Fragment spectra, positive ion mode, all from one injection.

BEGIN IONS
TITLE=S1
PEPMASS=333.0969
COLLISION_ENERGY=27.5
53.0395 9 C4H5+
69.0343 30 C4H5O+
71.0500 5 C4H7O+
81.0342 30 C5H5O+
85.0290 6 C4H5O2+
91.0549 44 C7H7+
99.0446 19 C5H7O2+
105.0703 21 C8H9+
109.0288 61 C6H5O2+
115.0546 27 C9H7+
117.0702 42 C9H9+
127.0392 100 C6H7O3+
133.0649 22 C9H9O+
143.0492 12 C10H7O+
145.0495 22 C6H9O4+
145.0647 11 C10H9O+
161.0599 50 C10H9O2+
171.0442 39 C11H7O2+
END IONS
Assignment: Best ion formula, uncertain: C17H17O7+.

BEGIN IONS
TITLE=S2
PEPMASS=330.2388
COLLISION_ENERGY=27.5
55.0551 7 C4H7+
72.0816 100 C4H10N+
86.0971 8 C5H12N+
98.9847 15
171.1494 35 C9H19N2O+
185.1649 2
199.1443 17 C10H19N2O2+
231.1702 5 C11H23N2O3+
END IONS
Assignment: Ion C16H32N3O4+, likely [M+H]+ of C16H31N3O4; structure open.
Candidates for C16H31N3O4 [M+H]+, with the chance of each: Val-Val-Leu, CC(C)CC(NC(=O)C(NC(=O)C(N)C(C)C)C(C)C)C(=O)O: 29%; Val-Val-Ile, CCC(C)C(NC(=O)C(NC(=O)C(N)C(C)C)C(C)C)C(=O)O: 18%; something else: 53%

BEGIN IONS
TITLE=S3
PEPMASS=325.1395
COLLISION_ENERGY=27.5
53.0396 3
55.0187 3
69.0344 17 C4H5O+
71.0500 5 C4H7O+
81.0343 17 C5H5O+
91.0549 4
99.0446 7 C5H7O2+
118.0656 6 C8H8N+
145.0761 7 C9H9N2+
147.0917 8 C9H11N2+
163.0391 11 C9H7O3+
173.0713 12 C10H9N2O+
175.0871 5 C10H11N2O+
191.0817 100 C10H11N2O2+ (*n1c(=O)c(=O)[nH]c2cc(C)c(C)cc21)
307.1290 32 C15H19N2O5+
325.1391 21 precursor
END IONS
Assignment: [M+H]+ of C15H20N2O6, probably Quinoxalinedione + 2Methyl +, Cc1cc2[nH]c(=O)c(=O)n(CC(O)C(O)C(O)CO)c2cc1C.
Candidates for C15H20N2O6 [M+H]+, with the chance of each: Quinoxalinedione + 2Methyl +, Cc1cc2[nH]c(=O)c(=O)n(CC(O)C(O)C(O)CO)c2cc1C: 83%; something else: 17%

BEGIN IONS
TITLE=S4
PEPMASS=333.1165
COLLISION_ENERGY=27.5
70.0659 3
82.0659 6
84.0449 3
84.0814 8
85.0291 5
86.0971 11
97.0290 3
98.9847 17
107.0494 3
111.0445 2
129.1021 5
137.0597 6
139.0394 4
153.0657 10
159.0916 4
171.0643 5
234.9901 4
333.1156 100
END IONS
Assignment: Losses from the precursor: C6H10O5 to 171.0643. By mass alone: 139.0394 C7H7O3+, 129.1021 C6H13N2O+, 111.0445 C6H7O2+, 107.0494 C7H7O+, 97.0290 C5H5O2+, 86.0971 C5H12N+, 85.0291 C4H5O2+, 84.0814 C5H10N+, 84.0449 C4H6NO+, 82.0659 C5H8N+. Often a marker: 86.0971 (leucine or isoleucine immonium), 84.0814 (lysine or pipecolate immonium), 84.0449 (glutamate or glutamine fragment); isomers are possible.

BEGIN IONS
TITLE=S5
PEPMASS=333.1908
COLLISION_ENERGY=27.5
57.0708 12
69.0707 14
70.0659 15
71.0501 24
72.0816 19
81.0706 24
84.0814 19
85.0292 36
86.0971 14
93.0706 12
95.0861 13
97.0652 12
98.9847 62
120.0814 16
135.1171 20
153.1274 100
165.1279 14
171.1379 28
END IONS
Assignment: Losses from the precursor: C6H10O5 to 171.1379, C6H12O6 to 153.1274. By mass alone: 165.1279 C11H17O+, 153.1274 C10H17O+, 135.1171 C10H15+, 120.0814 C8H10N+, 97.0652 C6H9O+, 95.0861 C7H11+, 93.0706 C7H9+, 86.0971 C5H12N+, 84.0814 C5H10N+, 81.0706 C6H9+. Often a marker: 120.0814 (phenylalanine immonium), 84.0814 (lysine or pipecolate immonium); isomers are possible.

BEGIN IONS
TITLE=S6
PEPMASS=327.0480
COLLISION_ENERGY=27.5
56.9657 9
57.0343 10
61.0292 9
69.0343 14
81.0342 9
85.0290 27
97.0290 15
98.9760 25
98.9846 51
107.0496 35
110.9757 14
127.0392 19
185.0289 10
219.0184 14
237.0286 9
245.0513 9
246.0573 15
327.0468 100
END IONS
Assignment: By mass alone: 127.0392 C6H7O3+, 107.0496 C7H7O+, 97.0290 C5H5O2+, 85.0290 C4H5O2+.

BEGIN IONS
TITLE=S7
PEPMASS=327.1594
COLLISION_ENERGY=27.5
79.0550 4
91.0548 5 C7H7+
98.9847 100
103.0547 16 C8H7+
105.0704 9 C8H9+
107.0495 4 C7H7O+
121.0652 5 C8H9O+
122.0366 5
131.0494 19 C9H7O+
133.0650 27 C9H9O+
135.0806 9 C9H11O+
137.0598 81 C8H9O2+
145.0650 7 C10H9O+
151.0756 9 C9H11O2+
163.0755 43 C10H11O2+
174.9924 10
295.1326 8
327.1590 6 precursor
END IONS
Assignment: Ion formula C20H23O4+; adduct and structure open.
Candidates, with the chance of each: Secoisolariciresinol, COc1cc(CC(CO)C(CO)Cc2ccc(O)c(OC)c2)ccc1O as [M+H-2H2O]+: 30%; CC=Cc1cc(OC)c2c(c1)C(C)C(c1ccc(O)c(OC)c1)O2 as [M+H]+: 5%; something else: 65%

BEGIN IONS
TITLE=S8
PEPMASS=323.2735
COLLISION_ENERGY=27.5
81.0706 16 C6H9+
93.0706 9 C7H9+
95.0862 15 C7H11+
105.0704 11 C8H9+
107.0860 13 C8H11+
109.1016 10 C8H13+
119.0859 13 C9H11+
121.1015 9 C9H13+
145.1014 11 C11H13+
157.1013 11 C12H13+
159.1170 12 C12H15+
171.1172 9 C13H15+
173.1327 10 C13H17+
213.1640 14 C16H21+
227.1798 9 C17H23+
253.1956 10 C19H25+
267.2109 12 C20H27+
323.2736 100 precursor
END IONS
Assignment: Best ion formula, uncertain: C24H35+. This spectrum alone may not be enough to confirm it.

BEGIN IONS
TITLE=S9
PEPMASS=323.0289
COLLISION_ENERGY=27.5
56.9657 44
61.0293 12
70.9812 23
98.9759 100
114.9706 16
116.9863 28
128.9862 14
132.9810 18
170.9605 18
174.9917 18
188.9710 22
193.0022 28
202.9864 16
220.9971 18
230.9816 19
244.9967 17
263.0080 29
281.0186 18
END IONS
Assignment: Likely calcium adduct ion: CaC9H15O10+.

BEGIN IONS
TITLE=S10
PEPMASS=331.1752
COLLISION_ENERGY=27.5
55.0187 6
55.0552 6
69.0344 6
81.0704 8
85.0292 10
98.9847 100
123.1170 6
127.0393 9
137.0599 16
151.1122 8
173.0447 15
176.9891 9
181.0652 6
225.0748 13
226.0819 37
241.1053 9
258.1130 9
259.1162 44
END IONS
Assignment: Best ion formula, uncertain: C16H27O7+.

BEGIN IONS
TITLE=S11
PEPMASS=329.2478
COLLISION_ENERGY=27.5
81.0706 35 C6H9+
85.0656 20 C5H9O+
93.0705 28 C7H9+
95.0861 24 C7H11+
98.9847 55
105.0704 29 C8H9+
107.0860 41 C8H11+
109.1018 16 C8H13+
119.0858 26 C9H11+
121.1015 26 C9H13+
131.0858 17 C10H11+
133.1015 18 C10H13+
145.1015 31 C11H13+
159.1171 39 C12H15+
173.1326 22 C13H17+
201.1638 19 C15H21+
215.1797 36 C16H23+
329.2476 100 precursor
END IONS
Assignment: Ion formula C22H33O2+; adduct and structure open.

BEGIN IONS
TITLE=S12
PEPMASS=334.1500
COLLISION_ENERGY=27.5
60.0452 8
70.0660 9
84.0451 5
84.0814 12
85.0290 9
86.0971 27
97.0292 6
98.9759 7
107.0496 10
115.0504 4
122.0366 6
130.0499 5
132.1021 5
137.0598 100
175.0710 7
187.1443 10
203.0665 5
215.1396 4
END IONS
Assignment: Ranked ion formulas (unconfirmed): C14H24NO8+, score 0.75. If C14H24NO8+: assigned ions: 137.0598 C8H9O2+, 107.0496 C7H7O+, 97.0292 C5H5O2+, 85.0290 C4H5O2+.

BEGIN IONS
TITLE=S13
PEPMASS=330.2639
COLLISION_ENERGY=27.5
55.0551 47 C4H7+
67.0551 13 C5H7+
69.0341 4 C4H5O+
69.0706 9 C5H9+
71.0862 7 C5H11+
79.0550 13 C6H7+
81.0707 14 C6H9+
83.0862 30 C6H11+
87.0446 6 C4H7O2+
93.0704 7 C7H9+
97.1018 55 C7H13+
98.9847 100
107.0859 11 C8H11+
125.0964 50 C8H13O+
171.1017 14 C9H15O3+
174.9916 5
189.1122 82 C9H17O4+
277.2166 40 C18H29O2+
END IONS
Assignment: Ion C18H36NO4+, likely [M+NH4]+ of C18H32O4; structure open.

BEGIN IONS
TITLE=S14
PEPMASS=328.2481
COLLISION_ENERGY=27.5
55.0551 40 C4H7+
67.0551 9 C5H7+
69.0708 9 C5H9+
79.0550 23 C6H7+
81.0707 13 C6H9+
83.0862 21 C6H11+
91.0548 9 C7H7+
93.0703 6 C7H9+
97.1017 41 C7H13+
98.9847 100
105.0704 9 C8H9+
107.0859 54 C8H11+
125.0963 41 C8H13O+
171.1015 7 C9H15O3+
174.9932 8
189.1123 53 C9H17O4+
257.1900 7 C18H25O+
275.2010 42 C18H27O2+
END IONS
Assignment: Ion formula C18H34NO4+; adduct and structure open.

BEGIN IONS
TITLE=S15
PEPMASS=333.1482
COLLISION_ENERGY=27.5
67.0551 18 C5H7+
86.0066 36 C3H4NS+
91.0548 14 C7H7+
93.0705 19 C7H9+
97.0112 27 C5H5S+
98.9847 13
109.1016 18 C8H13+
116.0169 23 C4H6NOS+
137.0962 30 C9H13O+
154.1229 13 C9H16NO+
169.0683 14 C9H13OS+
184.1331 16 C10H18NO2+
212.1105 54 C11H18NOS+
230.1206 28 C11H20NO2S+
230.1394 23 C11H20NO4+
240.1057 17 C12H18NO2S+
298.1111 19 C14H20NO4S+
333.1477 100 precursor
END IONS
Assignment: Ion C14H25N2O5S+, likely [M+H]+ of C14H24N2O5S; structure open.
Candidates for C14H24N2O5S [M+H]+, with the chance of each: O=C(O)CCCCCCCC1NC(C(=O)NCC(=O)O)CS1 (in silico): 17%; something else: 83%

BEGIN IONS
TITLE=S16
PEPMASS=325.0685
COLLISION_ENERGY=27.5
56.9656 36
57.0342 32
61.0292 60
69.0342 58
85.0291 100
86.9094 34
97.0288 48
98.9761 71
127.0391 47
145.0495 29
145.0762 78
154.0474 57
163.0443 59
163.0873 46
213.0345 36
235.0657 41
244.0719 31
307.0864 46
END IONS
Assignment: By mass alone: 145.0762 C9H9N2+, 127.0391 C6H7O3+, 97.0288 C5H5O2+, 85.0291 C4H5O2+.

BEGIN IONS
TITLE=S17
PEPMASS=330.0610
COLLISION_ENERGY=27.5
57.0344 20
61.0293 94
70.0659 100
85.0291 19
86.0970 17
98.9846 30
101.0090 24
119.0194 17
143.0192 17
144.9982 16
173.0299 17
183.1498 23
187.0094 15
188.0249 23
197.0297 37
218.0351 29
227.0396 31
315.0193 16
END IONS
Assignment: By mass alone: 86.0970 C5H12N+, 85.0291 C4H5O2+. Often a marker: 86.0970 (leucine or isoleucine immonium); isomers are possible.

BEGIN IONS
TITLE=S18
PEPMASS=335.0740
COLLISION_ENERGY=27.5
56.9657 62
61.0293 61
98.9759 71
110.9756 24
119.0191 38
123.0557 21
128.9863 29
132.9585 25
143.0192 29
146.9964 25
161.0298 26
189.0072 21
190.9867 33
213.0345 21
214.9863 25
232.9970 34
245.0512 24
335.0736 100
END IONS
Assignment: By mass alone: 123.0557 C6H7N2O+.

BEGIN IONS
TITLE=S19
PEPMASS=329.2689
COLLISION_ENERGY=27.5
55.0552 12 C4H7+
57.0708 8 C4H9+
67.0552 14 C5H7+
69.0707 19 C5H9+
79.0550 11 C6H7+
81.0707 20 C6H9+
83.0863 15 C6H11+
93.0705 15 C7H9+
95.0861 15 C7H11+
97.0654 9 C6H9O+
97.1017 8 C7H13+
98.9848 100
107.0861 12 C8H11+
121.1016 23 C9H13+
135.1171 17 C10H15+
149.1327 7 C11H17+
219.2110 21 C16H27+
237.2216 13 C16H29O+
END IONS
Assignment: Ion formula C19H37O4+; adduct and structure open. Class: Glycerolipids.

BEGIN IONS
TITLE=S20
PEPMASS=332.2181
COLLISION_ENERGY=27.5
60.0453 22 C2H6NO+
69.0707 7 C5H9+
84.0815 2
86.0971 88 C5H12N+
87.0559 10 C3H7N2O+
98.9848 7
105.0665 2
128.1073 12 C7H14NO+
132.1023 5 C6H14NO2+
173.1287 100 C8H17N2O2+
188.0379 3
201.1236 21 C9H17N2O3+
219.1343 4 C9H19N2O4+
END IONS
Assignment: [M+H]+ of C15H29N3O5; a weak lead is Ser-Ile-Leu, CCC(C)C(NC(=O)C(N)CO)C(=O)NC(CC(C)C)C(=O)O or something close to it.
Candidates for C15H29N3O5 [M+H]+, with the chance of each: Ser-Ile-Ile, CCC(C)C(NC(=O)C(NC(=O)C(N)CO)C(C)CC)C(=O)O: 16%; Ser-Ile-Leu, CCC(C)C(NC(=O)C(N)CO)C(=O)NC(CC(C)C)C(=O)O: 10%; Ser-Leu-Leu, CC(C)CC(NC(=O)C(CC(C)C)NC(=O)C(N)CO)C(=O)O: 4%; Ser-Leu-Ile, CCC(C)C(NC(=O)C(CC(C)C)NC(=O)C(N)CO)C(=O)O: 4%; something else: 66%

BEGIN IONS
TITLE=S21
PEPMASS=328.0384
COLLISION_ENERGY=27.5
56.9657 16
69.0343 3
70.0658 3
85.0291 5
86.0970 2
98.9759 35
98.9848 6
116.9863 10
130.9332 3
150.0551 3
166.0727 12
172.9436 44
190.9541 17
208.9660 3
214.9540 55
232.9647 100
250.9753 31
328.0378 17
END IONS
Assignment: Likely inorganic or metal-containing ion.

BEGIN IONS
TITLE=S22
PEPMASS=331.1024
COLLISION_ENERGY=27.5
69.0343 3
70.0658 2
72.0815 8
85.0292 4 C4H5O2+
98.9847 54
121.0286 4
123.0441 9 C7H7O2+
127.0393 9 C6H7O3+
151.0390 16 C8H7O3+
169.0497 100 C8H9O4+
173.0448 7 C7H9O5+
174.9923 2
176.9894 5
END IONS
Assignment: Likely Phloracetophenone 4'-O-glucoside, CC(=O)c1c(O)cc(OC2OC(CO)C(O)C(O)C2O)cc1O or a close isomer (C14H18O9, [M+H]+).
Candidates for C14H18O9 [M+H]+, with the chance of each: Myrciaphenone A, CC(=O)c1c(O)cc(O)cc1OC1OC(CO)C(O)C(O)C1O: 16%; Phloracetophenone 4'-O-glucoside, CC(=O)c1c(O)cc(OC2OC(CO)C(O)C(O)C2O)cc1O: 11%; something else: 73%

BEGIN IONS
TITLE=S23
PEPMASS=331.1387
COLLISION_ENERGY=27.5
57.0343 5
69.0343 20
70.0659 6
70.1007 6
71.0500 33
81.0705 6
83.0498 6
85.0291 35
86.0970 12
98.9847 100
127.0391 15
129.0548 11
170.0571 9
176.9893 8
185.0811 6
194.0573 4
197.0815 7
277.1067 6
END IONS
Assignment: By mass alone: 129.0548 C6H9O3+, 127.0391 C6H7O3+, 86.0970 C5H12N+, 85.0291 C4H5O2+, 83.0498 C5H7O+, 81.0705 C6H9+.

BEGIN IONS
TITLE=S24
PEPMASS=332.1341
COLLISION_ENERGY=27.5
61.0292 3
69.0343 9 C4H5O+
70.0994 2
73.0291 2
85.0291 10 C4H5O2+
97.0290 4 C5H5O2+
106.0657 5 C7H8N+
108.0812 100 C7H10N+
123.0682 4
124.0760 19 C7H10NO+
134.0601 10 C8H8NO+
136.0759 14 C8H10NO+
152.0708 71 C8H10NO2+
161.0563 3
170.0815 7 C8H12NO3+
314.1236 39 C14H20NO7+
321.1035 3
332.1344 51 precursor
END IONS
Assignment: [M+H]+ of C14H21NO8; a weak lead is Pyridoxine + O-Hex, Cc1ncc(COC2OC(CO)C(O)C(O)C2O)c(CO)c1O or something close to it. Class: Pyridines and derivatives.
Candidates for C14H21NO8 [M+H]+, with the chance of each: Pyridoxine + O-Hex, Cc1ncc(COC2OC(CO)C(O)C(O)C2O)c(CO)c1O: 24%; Cc1ncc(COCC2OC(O)C(O)C(O)C2O)c(CO)c1O: 6%; Cc1ncc(COC2(CO)OC(CO)C(O)C2O)c(CO)c1O: 4%; something else: 66%

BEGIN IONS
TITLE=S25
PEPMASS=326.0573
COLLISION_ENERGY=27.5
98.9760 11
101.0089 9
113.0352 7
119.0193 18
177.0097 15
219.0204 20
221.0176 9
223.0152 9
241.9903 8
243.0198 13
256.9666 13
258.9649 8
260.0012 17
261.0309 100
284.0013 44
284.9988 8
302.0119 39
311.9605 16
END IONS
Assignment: By mass alone: 113.0352 C4H5N2O2+.

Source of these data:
Organism listed for the study: Arundina graminifolia
MS platform: Q Exactive
Data set: Reference metabolome of Arundina graminifolia, several tissues, redundant spectra removed
